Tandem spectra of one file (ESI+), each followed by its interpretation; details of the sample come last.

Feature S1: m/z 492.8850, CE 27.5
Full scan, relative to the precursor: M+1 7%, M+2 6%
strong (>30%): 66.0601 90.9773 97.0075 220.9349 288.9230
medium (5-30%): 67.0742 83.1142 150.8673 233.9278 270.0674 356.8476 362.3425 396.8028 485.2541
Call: Reads as inorganic or metal-containing ion. It comes off at 1979 s.

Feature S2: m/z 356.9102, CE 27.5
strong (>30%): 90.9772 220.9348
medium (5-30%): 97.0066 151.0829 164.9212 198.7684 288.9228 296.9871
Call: Reads as inorganic or metal-containing ion. A better scan would help confirm this. The spectrum may be mixed. It comes off at 1979 s.

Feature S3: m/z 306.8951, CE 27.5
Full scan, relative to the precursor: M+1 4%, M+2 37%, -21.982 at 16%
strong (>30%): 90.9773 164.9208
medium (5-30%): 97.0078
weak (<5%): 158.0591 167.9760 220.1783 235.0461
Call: Reads as inorganic or metal-containing ion. It comes off at 1974 s.

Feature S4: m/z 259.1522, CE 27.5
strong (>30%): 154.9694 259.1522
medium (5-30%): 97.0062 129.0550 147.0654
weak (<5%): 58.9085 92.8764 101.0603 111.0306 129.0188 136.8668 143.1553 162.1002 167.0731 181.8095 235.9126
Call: Low-mass fragments fit 143.1553 C8H19N2+. No confident formula. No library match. The spectrum may be mixed. It comes off at 1979 s.

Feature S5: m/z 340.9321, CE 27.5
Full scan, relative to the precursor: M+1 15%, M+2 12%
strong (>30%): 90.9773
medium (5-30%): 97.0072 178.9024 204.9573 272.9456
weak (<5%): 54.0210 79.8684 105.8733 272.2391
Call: Reads as inorganic or metal-containing ion. It comes off at 1973 s.

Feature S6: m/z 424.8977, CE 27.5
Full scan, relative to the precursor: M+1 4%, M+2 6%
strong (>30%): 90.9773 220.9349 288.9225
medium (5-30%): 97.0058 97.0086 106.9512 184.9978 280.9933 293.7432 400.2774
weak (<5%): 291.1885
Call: Reads as inorganic or metal-containing ion. A better scan would help confirm this. It comes off at 1978 s.

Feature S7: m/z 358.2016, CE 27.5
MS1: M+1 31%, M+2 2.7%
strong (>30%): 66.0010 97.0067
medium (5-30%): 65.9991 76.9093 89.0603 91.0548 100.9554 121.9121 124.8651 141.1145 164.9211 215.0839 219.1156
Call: Ion formula probably C21H28NO4+. A better scan would help confirm this. Some main peaks are unassigned, so the spectrum may be mixed. It comes off at 1975 s.

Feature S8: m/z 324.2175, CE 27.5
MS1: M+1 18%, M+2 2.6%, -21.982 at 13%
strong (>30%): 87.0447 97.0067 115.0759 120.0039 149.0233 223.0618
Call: Ion formula probably C18H30NO4+. A better scan would help confirm this. Some main peaks are unassigned, so the spectrum may be mixed. It comes off at 1975 s.

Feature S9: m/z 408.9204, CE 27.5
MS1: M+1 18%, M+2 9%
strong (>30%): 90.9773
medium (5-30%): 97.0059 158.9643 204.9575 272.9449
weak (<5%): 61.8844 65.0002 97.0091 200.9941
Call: Reads as inorganic or metal-containing ion. It comes off at 1980 s.

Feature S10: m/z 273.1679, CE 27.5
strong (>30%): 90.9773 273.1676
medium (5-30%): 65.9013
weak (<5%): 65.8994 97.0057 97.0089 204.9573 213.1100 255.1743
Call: Reads as inorganic or metal-containing ion. The spectrum may be mixed. It comes off at 1980 s.

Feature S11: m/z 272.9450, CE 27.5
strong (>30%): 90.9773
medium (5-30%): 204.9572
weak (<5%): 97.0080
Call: Reads as inorganic or metal-containing ion. A better scan would help confirm this. The spectrum may be mixed. It comes off at 1980 s.

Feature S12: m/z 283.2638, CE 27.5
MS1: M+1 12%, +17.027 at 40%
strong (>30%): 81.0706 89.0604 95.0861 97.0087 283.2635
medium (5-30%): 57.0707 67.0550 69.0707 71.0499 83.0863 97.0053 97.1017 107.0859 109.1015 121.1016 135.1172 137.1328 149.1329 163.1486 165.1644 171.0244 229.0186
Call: C18H35O2+; most likely C18H34O2 as [M+H]+. No structure assigned. It comes off at 1977 s.
Peak assignments: 57.0707 C4H9+; 67.0550 C5H7+; 69.0707 C5H9+; 71.0499 C4H7O+; 81.0706 C6H9+; 83.0863 C6H11+; 95.0861 C7H11+; 97.1017 C7H13+; 107.0859 C8H11+; 109.1015 C8H13+; 121.1016 C9H13+; 135.1172 C10H15+; 137.1328 C10H17+; 149.1329 C11H17+; 165.1644 C12H21+; 283.2635 C18H35O2+ (precursor)

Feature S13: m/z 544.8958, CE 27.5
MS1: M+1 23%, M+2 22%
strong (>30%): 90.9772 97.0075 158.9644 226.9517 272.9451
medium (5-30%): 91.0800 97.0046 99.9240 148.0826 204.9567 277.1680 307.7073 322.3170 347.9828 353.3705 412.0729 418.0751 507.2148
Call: Reads as inorganic or metal-containing ion. It comes off at 1980 s.

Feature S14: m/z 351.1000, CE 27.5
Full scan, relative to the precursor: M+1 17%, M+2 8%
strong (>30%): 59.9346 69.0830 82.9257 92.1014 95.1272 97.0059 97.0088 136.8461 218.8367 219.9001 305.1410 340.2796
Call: Ion formula C19H20KO4+; adduct and structure open. This ion alone may not settle the call. Some main peaks are unassigned, so the spectrum may be mixed. It comes off at 1976 s.

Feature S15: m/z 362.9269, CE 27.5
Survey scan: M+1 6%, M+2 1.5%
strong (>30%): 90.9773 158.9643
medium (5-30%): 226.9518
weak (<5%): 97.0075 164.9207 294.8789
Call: Reads as salt cluster ion (C5H5O10Na6+). It comes off at 1977 s.

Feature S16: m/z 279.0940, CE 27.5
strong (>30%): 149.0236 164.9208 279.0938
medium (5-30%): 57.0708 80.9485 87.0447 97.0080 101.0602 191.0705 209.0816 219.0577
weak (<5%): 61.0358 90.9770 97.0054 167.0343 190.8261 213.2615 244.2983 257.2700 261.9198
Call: Ion formula probably C18H16OP+. Some main peaks are unassigned, so the spectrum may be mixed. The spectrum may be mixed. It comes off at 1979 s.

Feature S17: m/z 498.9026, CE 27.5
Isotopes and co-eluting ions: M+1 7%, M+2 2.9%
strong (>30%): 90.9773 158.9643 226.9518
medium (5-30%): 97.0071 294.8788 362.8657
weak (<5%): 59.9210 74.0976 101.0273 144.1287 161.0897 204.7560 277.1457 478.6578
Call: Reads as inorganic or metal-containing ion. It comes off at 1979 s.

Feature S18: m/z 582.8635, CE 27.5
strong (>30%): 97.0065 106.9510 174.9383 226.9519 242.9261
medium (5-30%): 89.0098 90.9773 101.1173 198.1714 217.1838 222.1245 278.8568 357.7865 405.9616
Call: Reads as inorganic or metal-containing ion. It comes off at 1973 s.

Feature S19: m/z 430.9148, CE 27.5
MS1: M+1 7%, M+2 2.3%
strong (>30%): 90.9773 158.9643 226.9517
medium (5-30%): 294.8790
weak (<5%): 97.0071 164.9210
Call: Reads as salt cluster ion (C6H6O12Na7+). It comes off at 1977 s.

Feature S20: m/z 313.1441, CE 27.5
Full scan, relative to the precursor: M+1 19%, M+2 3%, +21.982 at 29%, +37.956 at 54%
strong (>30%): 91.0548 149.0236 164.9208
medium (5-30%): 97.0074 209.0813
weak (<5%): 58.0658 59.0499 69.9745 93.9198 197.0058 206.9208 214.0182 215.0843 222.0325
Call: [M+H]+ of C19H20O4; probably Benzyl butyl phthalate, CCCCOC(=O)c1ccccc1C(=O)OCc1ccccc1 or a near isomer. Class: Benzene and substituted derivatives. A better scan would help confirm this. It comes off at 1978 s.
Peak assignments: 59.0499 C3H7O+; 91.0548 C7H7+; 149.0236 C8H5O3+; 209.0813 C11H13O4+
Candidates for C19H20O4 [M+H]+, with the chance of each: Benzyl butyl phthalate, CCCCOC(=O)c1ccccc1C(=O)OCc1ccccc1 77%; none of these 23%

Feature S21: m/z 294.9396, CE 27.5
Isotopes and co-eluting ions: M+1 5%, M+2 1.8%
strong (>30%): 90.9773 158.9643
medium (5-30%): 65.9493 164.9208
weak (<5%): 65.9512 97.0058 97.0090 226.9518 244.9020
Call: Reads as inorganic or metal-containing ion. It comes off at 1977 s.

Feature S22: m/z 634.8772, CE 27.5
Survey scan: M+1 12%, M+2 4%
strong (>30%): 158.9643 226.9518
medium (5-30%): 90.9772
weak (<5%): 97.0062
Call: Reads as inorganic or metal-containing ion. It comes off at 1974 s.

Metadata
Species: Homo sapiens
Instrument: Thermo Q Exactive Orbitrap
Study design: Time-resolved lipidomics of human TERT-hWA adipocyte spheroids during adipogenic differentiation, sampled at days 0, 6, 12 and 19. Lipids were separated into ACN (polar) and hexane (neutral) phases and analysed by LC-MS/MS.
Material: Adipocyte spheroids
Treatment: adipogenic differentiation cocktail
Strain: TERT-hWA
Time: day 19
Extract: hexane phase
Method: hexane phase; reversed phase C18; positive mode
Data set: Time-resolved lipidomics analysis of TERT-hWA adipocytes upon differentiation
